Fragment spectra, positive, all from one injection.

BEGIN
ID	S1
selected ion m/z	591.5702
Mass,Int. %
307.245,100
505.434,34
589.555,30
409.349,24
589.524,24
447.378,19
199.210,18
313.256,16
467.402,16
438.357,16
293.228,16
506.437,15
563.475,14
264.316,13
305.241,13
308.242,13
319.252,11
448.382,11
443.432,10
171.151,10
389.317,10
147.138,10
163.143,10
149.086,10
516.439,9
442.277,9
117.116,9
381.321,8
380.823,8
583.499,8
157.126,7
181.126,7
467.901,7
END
Fragments with one fitting formula: 163.143 C7H19N2O2+, 147.138 C8H19O2+. Formula: undetermined. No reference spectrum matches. It comes off at 10.6 min.

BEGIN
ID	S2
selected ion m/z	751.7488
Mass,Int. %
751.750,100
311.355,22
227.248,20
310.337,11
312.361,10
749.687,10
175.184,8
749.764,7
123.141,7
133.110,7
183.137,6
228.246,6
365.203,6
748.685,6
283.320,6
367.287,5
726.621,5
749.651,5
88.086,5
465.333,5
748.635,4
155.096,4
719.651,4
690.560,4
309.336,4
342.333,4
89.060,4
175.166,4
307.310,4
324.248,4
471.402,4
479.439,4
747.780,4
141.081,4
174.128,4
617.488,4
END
Fragments with one fitting formula: 174.128 C12H16N+, 89.060 C4H9O2+. Possible markers: 89.060 (polyethylene glycol unit). Formula: undetermined. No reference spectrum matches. It comes off at 10.6 min.

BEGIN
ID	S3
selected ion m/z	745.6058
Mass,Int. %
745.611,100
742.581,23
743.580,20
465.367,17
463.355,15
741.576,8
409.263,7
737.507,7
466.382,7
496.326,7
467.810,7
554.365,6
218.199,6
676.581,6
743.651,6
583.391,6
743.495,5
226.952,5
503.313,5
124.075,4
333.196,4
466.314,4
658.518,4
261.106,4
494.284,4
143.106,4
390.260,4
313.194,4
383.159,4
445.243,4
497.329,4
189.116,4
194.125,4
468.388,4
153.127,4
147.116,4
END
Fragments with one fitting formula: 153.127 C10H17O+, 147.116 C11H15+, 143.106 C8H15O2+. Formula: undetermined. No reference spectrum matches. It comes off at 12.1 min.

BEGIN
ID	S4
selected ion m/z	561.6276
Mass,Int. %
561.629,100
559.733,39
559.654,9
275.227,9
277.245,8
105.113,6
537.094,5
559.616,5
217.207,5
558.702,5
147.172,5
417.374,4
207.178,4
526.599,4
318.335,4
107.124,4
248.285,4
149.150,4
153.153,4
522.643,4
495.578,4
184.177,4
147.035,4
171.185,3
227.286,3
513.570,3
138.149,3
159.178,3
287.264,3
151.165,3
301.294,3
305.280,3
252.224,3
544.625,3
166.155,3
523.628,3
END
Fragments with one fitting formula: 171.185 C10H23N2+, 105.113 C3H13N4+. Formula: undetermined. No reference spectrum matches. It comes off at 10.6 min.

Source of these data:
Organism or sample type: Homo sapiens
MS platform: maXis
Study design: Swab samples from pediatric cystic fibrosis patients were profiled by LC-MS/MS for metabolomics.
Method: maXis LC-MS/MS
Clinical group: pediatric cystic fibrosis
Dataset: Pediatric CF samples
